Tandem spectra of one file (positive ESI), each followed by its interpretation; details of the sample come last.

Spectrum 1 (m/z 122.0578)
+++ (> 30 %): m/z 56.050 [C3H6N+]; 57.034 [C3H5O+]; 104.071
++ (5–30 %): m/z 69.034 [C4H5O+]; 74.061; 87.045; 122.059
+ (≤ 5 %): m/z 86.060
Best ion formula, uncertain: C7H8NO+. Confidence 0.77. Retention 1.1 min.

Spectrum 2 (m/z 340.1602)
+++ (> 30 %): m/z 160.097 [C7H14NO3+]; 178.107 [C7H16NO4+]
++ (5–30 %): m/z 69.034 [C4H5O+]; 74.061 [C3H8NO+]; 85.029 [C4H5O2+]; 86.061 [C4H8NO+]; 97.029 [C5H5O2+]; 104.071 [C4H10NO2+]; 112.076 [C6H10NO+]; 127.039 [C6H7O3+]; 142.086 [C7H12NO2+]; 340.158 [precursor]
+ (≤ 5 %): m/z 56.050; 57.034; 61.029; 73.029; 81.034; 82.065; 87.044; 91.039; 94.065; 109.028; 124.076; 145.050 [C6H9O4+]; 153.054; 180.002; 210.035; 224.104
Likely formula C13H25NO9 ([M+H]+, ion C13H26NO9+). Confidence 0.86. Retention 1.1 min.

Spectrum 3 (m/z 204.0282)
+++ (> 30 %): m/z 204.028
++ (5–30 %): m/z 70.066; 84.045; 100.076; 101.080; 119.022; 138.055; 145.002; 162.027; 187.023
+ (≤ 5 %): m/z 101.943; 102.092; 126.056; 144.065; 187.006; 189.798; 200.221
The ion is C6H7KN5O+. Another ion of the same compound would help confirm this. Retention 1.1 min.

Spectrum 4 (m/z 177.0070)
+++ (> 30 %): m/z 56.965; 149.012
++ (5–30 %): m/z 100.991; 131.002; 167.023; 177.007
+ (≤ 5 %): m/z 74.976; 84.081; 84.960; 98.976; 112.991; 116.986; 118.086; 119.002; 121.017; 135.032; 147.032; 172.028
Reads as calcium adduct ion (CaC4H9O5+). Confidence 0.97. Retention 1.1 min.

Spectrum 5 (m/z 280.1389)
+++ (> 30 %): m/z 74.061 [C3H8NO+]; 84.045 [C4H6NO+]; 102.055 [C4H8NO2+]; 104.053; 120.066 [C4H10NO3+]
++ (5–30 %): m/z 56.050 [C3H6N+]; 57.054; 61.011; 75.045 [C3H7O2+]; 85.029 [C4H5O2+]; 85.048; 85.065 [C5H9O+]; 87.044 [C4H7O2+]; 99.044 [C5H7O2+]; 105.057; 122.060 [C7H8NO+]; 128.071 [C6H10NO2+]; 130.050 [C5H8NO3+]; 131.054; 133.032; 134.035; 143.070 [C7H11O3+]; 150.058; 151.062; 168.065 [C8H10NO3+]; 169.069; 186.076 [C8H12NO4+]
+ (≤ 5 %): m/z 140.070 [C7H10NO2+]
Likely formula C11H21NO7 ([M+H]+, ion C11H22NO7+). Confidence 0.88. Retention 1.2 min.

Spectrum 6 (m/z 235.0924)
+++ (> 30 %): m/z 60.045 [C2H6NO+]; 84.045 [C4H6NO+]; 106.050 [C3H8NO3+]; 130.050 [C5H8NO3+]
++ (5–30 %): m/z 88.040 [C3H6NO2+]; 126.055 [C6H8NO2+]; 171.076 [C7H11N2O3+]; 172.060 [C7H10NO4+]; 217.082 [C8H13N2O5+]; 218.067 [C8H12NO6+]
+ (≤ 5 %): m/z 57.070 [C4H9+]; 102.055; 120.966; 179.107; 196.933; 200.054; 214.988; 222.947; 235.091 [precursor]
[M+H]+ of C8H14N2O6; a weak lead is H-glu-ser-oh, NC(CCC(=O)O)C(=O)NC(CO)C(=O)O or something close to it. Confidence 0.67. Retention 1.2 min.
Structure candidates for C8H14N2O6 [M+H]+, most likely first: H-glu-ser-oh, NC(CCC(=O)O)C(=O)NC(CO)C(=O)O 67% | NC(CCC(=O)NC(CO)C(=O)O)C(=O)O 3% | other 30%

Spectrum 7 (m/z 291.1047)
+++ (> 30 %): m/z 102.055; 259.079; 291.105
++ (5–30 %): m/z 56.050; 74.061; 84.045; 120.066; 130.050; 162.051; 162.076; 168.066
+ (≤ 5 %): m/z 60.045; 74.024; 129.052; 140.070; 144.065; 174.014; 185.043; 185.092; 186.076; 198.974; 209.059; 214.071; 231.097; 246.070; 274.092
Neutral losses: CH4O to 259.079. Fragments with one fitting formula: 168.066 C8H10NO3+, 130.050 C5H8NO3+, 120.066 C4H10NO3+, 84.045 C4H6NO+, 74.061 C3H8NO+. Often a marker: 84.045 (glutamate or glutamine fragment); isomers are possible. Retention 1.2 min.

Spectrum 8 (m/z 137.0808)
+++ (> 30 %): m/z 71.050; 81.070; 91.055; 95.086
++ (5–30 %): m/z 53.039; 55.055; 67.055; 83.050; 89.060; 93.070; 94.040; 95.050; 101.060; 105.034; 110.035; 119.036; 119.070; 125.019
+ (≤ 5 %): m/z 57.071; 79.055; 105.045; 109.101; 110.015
Likely formula C5H12O4 ([M+H]+, ion C5H13O4+). Retention 1.2 min.

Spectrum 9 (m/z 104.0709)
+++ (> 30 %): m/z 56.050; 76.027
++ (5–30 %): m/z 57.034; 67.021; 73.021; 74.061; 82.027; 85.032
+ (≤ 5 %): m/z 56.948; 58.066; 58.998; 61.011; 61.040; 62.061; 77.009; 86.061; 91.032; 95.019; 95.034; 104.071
Best ion formula, uncertain: C4H10NO2+. Much of the strong signal is not assigned to this ion. Retention 1.3 min.

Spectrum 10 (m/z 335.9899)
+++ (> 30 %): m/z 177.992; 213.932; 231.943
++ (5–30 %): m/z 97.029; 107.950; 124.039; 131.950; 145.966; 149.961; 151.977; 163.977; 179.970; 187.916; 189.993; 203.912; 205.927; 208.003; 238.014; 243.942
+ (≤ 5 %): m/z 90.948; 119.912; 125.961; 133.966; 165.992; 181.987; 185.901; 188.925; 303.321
Likely inorganic or metal-containing ion. Confidence 0.80. Retention 1.3 min.

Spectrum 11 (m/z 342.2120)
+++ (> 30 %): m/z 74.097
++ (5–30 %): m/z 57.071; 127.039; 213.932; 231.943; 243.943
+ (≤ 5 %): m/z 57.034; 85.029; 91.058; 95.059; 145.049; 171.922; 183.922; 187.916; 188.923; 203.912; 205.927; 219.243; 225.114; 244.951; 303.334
Fragments with one fitting formula: 127.039 C6H7O3+, 74.097 C4H12N+. Retention 1.4 min.

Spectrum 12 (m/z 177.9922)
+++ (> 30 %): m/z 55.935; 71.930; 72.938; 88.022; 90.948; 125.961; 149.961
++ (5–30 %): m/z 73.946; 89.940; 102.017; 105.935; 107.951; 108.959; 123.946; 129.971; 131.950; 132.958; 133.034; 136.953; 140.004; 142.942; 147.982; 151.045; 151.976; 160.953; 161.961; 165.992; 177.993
Likely inorganic or metal-containing ion. Confidence 0.80. Retention 1.6 min.

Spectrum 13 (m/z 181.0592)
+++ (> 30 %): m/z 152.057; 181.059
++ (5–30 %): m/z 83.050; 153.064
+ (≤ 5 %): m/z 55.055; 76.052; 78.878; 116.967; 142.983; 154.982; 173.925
Neutral losses: CO to 153.064. Fragments with one fitting formula: 83.050 C5H7O+. Retention 1.6 min.

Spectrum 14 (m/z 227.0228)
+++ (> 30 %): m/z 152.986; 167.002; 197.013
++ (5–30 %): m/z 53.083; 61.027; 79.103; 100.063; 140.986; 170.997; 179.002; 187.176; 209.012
Likely metal adduct ion. Confidence 0.79. Retention 1.6 min.

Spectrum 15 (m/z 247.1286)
+++ (> 30 %): m/z 72.081 [C4H10N+ valine immonium]; 84.045 [C4H6NO+]; 118.086 [C5H12NO2+ (*NC(C(=O)O)C(C)C)]
++ (5–30 %): m/z 130.050 [C5H8NO3+ (*C(=O)CCC(N)C(=O)O)]; 156.102 [C8H14NO2+]; 184.097 [C9H14NO3+]; 230.102 [C10H16NO5+]
+ (≤ 5 %): m/z 55.055; 56.050; 102.055; 247.128 [precursor]
[M+H]+ of C10H18N2O5, probably gamma-glutamylvaline, CC(C)C(NC(=O)CCC(N)C(=O)O)C(=O)O. Class: Carboxylic acids and derivatives. Confidence 0.71. Retention 1.6 min.
Structure candidates for C10H18N2O5 [M+H]+, most likely first: gamma-glutamylvaline, CC(C)C(NC(=O)CCC(N)C(=O)O)C(=O)O 71% | 2-amino-5-[[(1S)-1-carboxybutyl]amino]-5-oxopentanoic acid, CCCC(NC(=O)CCC(N)C(=O)O)C(=O)O 4% | other 25%

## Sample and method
Source: Synechococcus elongatus
MS platform: Q Exactive HF
Preparation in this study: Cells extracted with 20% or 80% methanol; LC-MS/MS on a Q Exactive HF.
This injection: extract: 20% methanol; strain: PCC 7942; genotype: cutA deletion
Dataset: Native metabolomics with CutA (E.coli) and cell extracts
